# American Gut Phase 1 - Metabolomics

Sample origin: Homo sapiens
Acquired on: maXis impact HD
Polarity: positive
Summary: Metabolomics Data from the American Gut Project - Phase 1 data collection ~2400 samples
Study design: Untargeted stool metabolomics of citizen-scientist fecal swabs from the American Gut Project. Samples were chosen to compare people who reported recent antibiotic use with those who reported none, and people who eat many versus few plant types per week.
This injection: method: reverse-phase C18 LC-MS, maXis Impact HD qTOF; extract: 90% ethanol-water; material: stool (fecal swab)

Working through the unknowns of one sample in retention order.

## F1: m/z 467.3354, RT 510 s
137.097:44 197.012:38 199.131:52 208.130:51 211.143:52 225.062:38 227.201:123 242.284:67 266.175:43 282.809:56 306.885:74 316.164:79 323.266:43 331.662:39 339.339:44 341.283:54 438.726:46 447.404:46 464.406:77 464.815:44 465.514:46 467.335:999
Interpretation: Best ion formula, uncertain: C25H48NaO6+. This ion alone may not settle the call.

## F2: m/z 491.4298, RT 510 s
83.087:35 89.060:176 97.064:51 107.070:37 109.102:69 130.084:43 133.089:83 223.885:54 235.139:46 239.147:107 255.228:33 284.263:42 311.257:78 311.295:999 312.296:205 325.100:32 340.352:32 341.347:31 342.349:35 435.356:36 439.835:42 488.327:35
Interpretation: The ion is C28H59O6+. This scan alone may not settle the call. Much of the strong signal is not assigned to this ion.

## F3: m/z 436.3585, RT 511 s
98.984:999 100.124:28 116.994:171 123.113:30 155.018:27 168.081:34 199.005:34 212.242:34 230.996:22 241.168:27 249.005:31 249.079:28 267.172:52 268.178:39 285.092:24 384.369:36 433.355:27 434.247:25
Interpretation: Best ion formula, uncertain: C30H46NO+. May be an in-source fragment. Much of the strong signal is not assigned to this ion.

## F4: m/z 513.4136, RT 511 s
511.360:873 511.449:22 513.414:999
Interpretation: Best ion formula, uncertain: C28H58NaO6+. This ion alone may not settle the call.

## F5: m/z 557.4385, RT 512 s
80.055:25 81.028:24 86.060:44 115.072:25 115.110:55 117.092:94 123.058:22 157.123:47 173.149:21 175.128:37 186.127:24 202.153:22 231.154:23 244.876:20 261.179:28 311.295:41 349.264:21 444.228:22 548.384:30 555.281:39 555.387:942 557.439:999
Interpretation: Best ion formula, uncertain: C30H62NaO7+. This ion alone may not settle the call.

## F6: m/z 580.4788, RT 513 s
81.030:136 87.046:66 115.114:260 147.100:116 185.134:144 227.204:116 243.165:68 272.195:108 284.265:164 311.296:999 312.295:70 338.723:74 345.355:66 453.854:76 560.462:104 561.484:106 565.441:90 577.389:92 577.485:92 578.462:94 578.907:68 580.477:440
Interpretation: Best ion formula, uncertain: C31H66NO8+. This scan alone may not settle the call.

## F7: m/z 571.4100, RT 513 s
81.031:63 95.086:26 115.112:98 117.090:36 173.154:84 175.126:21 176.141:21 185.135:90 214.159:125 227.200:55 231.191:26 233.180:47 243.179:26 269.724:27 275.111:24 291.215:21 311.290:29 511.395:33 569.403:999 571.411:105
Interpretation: Fragments with one fitting formula: 173.154 C10H21O2+, 115.112 C7H15O+. No confident formula. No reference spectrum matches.

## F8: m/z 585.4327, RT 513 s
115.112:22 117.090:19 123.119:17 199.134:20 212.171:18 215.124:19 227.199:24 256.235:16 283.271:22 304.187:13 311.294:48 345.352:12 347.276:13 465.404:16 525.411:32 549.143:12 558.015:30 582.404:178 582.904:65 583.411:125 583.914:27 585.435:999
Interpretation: Best ion formula, uncertain: C31H62NaO8+. This scan alone may not settle the call.

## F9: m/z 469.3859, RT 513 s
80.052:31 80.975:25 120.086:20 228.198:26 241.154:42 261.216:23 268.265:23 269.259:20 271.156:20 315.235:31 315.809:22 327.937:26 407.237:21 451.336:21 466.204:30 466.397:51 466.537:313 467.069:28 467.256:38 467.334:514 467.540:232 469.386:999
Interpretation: Best ion formula, uncertain: C26H54NaO5+. This ion alone may not settle the call.

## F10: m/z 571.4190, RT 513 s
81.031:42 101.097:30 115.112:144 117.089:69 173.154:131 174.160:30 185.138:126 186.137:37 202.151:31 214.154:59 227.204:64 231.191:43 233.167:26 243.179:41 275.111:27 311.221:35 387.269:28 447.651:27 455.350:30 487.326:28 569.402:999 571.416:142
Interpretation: Fragments with one fitting formula: 173.154 C10H21O2+, 115.112 C7H15O+. No confident formula. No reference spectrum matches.

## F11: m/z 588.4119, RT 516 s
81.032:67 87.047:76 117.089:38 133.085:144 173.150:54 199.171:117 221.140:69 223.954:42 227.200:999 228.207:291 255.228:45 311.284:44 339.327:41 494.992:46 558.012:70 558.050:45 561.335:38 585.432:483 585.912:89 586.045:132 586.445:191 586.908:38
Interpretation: Best ion formula, uncertain: C31H58NO9+. This scan alone may not settle the call. (p = 0.70).
Annotated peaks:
  m/z 339.327 C22H43O2+
  m/z 227.200 C14H27O2+

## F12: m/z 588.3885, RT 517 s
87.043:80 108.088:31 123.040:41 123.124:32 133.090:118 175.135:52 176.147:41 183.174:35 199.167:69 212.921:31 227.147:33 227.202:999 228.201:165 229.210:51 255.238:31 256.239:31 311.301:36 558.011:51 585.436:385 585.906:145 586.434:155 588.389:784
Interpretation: Best ion formula, uncertain: C34H54NO7+. This scan alone may not settle the call.

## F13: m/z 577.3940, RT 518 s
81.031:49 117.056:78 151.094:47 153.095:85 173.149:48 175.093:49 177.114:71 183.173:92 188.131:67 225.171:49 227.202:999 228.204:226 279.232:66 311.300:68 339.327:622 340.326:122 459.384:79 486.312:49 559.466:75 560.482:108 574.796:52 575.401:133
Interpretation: Best ion formula, uncertain: C30H57O10+.

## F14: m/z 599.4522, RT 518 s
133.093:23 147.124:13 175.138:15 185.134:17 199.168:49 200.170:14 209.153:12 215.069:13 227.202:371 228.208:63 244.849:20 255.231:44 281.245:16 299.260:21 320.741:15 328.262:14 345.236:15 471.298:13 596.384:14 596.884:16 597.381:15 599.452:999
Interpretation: Best ion formula, uncertain: C32H64NaO8+. This ion alone may not settle the call.

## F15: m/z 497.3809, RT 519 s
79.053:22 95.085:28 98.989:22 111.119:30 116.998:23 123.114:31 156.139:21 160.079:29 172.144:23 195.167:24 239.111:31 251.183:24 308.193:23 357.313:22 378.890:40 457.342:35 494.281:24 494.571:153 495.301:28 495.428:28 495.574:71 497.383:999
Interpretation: Fragments with one fitting formula: 172.144 C8H18N3O+, 95.085 C7H11+, 79.053 C6H7+. No confident formula. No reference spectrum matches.

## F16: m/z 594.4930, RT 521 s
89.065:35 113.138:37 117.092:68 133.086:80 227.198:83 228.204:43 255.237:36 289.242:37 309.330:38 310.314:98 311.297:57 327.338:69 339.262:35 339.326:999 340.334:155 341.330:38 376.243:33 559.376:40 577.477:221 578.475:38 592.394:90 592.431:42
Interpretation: Best ion formula, uncertain: C32H68NO8+. This ion alone may not settle the call. Much of the strong signal is not assigned to this ion.

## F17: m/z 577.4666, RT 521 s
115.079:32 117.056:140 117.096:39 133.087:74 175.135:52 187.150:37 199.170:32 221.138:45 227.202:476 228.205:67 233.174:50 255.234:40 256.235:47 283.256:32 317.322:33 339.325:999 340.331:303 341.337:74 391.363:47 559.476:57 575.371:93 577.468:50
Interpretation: Best ion formula, uncertain: C32H65O8+. This scan alone may not settle the call. (p = 0.79).
Annotated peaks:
  m/z 577.468 C32H65O8+ precursor
  m/z 339.325 C22H43O2+
  m/z 233.174 C12H25O4+

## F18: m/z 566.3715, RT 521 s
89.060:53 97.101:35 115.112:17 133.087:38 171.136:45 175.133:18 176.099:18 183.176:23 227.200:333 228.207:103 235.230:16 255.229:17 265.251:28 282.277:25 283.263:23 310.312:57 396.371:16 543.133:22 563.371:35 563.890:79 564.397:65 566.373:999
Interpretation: Fragments with one fitting formula: 115.112 C7H15O+, 97.101 C7H13+, 89.060 C4H9O2+. Commonly read as 89.060 (polyethylene glycol unit), though other structures fit. No confident formula. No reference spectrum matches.

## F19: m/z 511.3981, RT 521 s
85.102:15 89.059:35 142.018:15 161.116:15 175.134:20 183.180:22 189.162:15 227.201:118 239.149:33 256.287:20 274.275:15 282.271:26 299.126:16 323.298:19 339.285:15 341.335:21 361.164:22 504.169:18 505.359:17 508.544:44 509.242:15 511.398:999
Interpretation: Best ion formula, uncertain: C28H56NaO6+. This scan alone may not settle the call.

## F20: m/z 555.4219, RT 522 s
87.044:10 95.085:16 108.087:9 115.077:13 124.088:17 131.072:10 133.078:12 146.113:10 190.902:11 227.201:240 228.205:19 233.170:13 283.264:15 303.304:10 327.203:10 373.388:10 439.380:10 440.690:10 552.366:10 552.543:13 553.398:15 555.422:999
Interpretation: [M+Na]+ of C30H60O7; a weak lead is CCCCCCCCCCCC(=O)OCCOCCOCCOCCOCCOCCCCCCCC or something close to it. This scan alone may not settle the call. (p = 0.63).
Annotated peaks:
  m/z 555.422 C30H60NaO7+ precursor
  m/z 303.304 C22H39+
  m/z 283.264 C18H35O2+
  m/z 227.201 C14H27O2+
  m/z 95.085 C7H11+
  m/z 87.044 C4H7O2+
Possible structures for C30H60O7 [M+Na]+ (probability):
  0.63 CCCCCCCCCCCC(=O)OCCOCCOCCOCCOCCOCCCCCCCC
  0.37 not listed

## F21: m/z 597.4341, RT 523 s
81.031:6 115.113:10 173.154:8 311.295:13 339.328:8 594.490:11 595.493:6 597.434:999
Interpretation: Best ion formula, uncertain: C32H62NaO8+. This ion alone may not settle the call.

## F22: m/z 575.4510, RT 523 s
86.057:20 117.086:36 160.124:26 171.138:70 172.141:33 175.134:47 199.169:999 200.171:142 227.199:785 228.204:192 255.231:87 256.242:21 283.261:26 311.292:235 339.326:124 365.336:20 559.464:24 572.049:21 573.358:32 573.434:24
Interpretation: [M+H]+ of C32H62O8; a weak lead is CCCCCCCCCCCC(=O)OCCOCCOCCOCCOCCOC(=O)CCCCCCCCC or something close to it. Likely class: Glycerolipids. (p = 0.69).
Annotated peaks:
  m/z 339.326 C22H43O2+
  m/z 255.231 C16H31O2+
  m/z 227.199 C14H27O2+
  m/z 199.169 C12H23O2+
  m/z 171.138 C10H19O2+
Possible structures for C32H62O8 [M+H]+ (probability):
  0.69 CCCCCCCCCCCC(=O)OCCOCCOCCOCCOCCOC(=O)CCCCCCCCC
  0.31 not listed
